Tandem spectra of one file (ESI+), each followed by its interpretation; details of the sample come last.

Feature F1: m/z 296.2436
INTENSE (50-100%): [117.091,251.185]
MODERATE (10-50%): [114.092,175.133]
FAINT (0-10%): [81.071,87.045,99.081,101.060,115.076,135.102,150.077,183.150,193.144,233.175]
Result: Tentatively CCOCC(C)OCC(C)OCC(C)OCC(C)O (C14H30O5, [M+NH4]+). Class: Organooxygen compounds. RT = 45 s.
Peak assignments: m/z 251.185 C12H27O5+; m/z 193.144 C9H21O4+; m/z 135.102 C6H15O3+; m/z 117.091 C6H13O2+; m/z 101.060 C5H9O2+; m/z 99.081 C6H11O+; m/z 87.045 C4H7O2+
Chance of each structure for C14H30O5 [M+NH4]+: CCOCC(C)OCC(C)OCC(C)OCC(C)O, p=0.62; 2-[2-[2-(2-ethoxypropoxy)propoxy]propoxy]propan-1-ol, CCOC(C)COC(C)COC(C)COC(C)CO, p=0.06; other, p=0.32

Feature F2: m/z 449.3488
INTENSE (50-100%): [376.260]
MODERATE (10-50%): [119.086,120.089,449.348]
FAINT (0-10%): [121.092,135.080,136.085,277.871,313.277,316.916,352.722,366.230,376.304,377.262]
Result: Fragments with one fitting formula: 119.086 C9H11+. Candidate ion formulas, none certain: C25H45N4O3+, score 0.20. RT = 48 s

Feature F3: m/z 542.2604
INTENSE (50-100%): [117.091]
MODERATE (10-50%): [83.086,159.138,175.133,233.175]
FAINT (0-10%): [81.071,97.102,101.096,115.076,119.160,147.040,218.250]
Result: Candidate ion formulas, none certain: C26H40NO11+, score 0.81. The first would be C26H36O11 as [M+NH4]+. If C26H40NO11+: fragments: 233.175 C12H25O4+, 175.133 C9H19O3+, 159.138 C9H19O2+, 117.091 C6H13O2+, 115.076 C6H11O2+, 101.096 C6H13O+, 97.102 C7H13+, 83.086 C6H11+, 81.071 C6H9+. RT = 56 s

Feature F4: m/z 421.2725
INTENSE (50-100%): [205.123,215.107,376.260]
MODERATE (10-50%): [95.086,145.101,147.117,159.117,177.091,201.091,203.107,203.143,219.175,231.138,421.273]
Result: Fragments with one fitting formula: 145.101 C11H13+, 95.086 C7H11+. RT = 57 s

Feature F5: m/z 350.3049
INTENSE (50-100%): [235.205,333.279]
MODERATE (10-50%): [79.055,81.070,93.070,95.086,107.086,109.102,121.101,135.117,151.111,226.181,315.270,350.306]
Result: Ion formula C22H40NO2+; adduct and structure open. RT = 59 s.
Peak assignments: m/z 350.306 C22H40NO2+ (precursor); m/z 315.270 C22H35O+; m/z 226.181 C13H24NO2+; m/z 151.111 C10H15O+; m/z 135.117 C10H15+; m/z 121.101 C9H13+; m/z 109.102 C8H13+; m/z 107.086 C8H11+; m/z 95.086 C7H11+; m/z 93.070 C7H9+; m/z 81.070 C6H9+; m/z 79.055 C6H7+

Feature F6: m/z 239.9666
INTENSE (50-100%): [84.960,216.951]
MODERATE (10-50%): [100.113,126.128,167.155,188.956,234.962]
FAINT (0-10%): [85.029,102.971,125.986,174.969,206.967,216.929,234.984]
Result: Reads as inorganic or metal-containing ion. RT = 67 s

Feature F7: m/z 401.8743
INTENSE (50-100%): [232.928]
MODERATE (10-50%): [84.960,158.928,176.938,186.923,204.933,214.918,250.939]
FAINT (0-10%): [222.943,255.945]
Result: Reads as inorganic or metal-containing ion. RT = 68 s

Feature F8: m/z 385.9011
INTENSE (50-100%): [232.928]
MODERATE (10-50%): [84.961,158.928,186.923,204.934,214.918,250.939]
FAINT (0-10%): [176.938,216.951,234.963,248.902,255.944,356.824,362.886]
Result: Reads as inorganic or metal-containing ion. RT = 68 s

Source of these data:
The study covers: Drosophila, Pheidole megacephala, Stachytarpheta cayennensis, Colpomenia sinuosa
MS platform: Q Exactive
Sample metadata: extract: methanol-water (7:3); method: C18 reverse phase, positive mode, Q Exactive; latitude and longitude as deposited: 21.63 N, 158.05 W
Project: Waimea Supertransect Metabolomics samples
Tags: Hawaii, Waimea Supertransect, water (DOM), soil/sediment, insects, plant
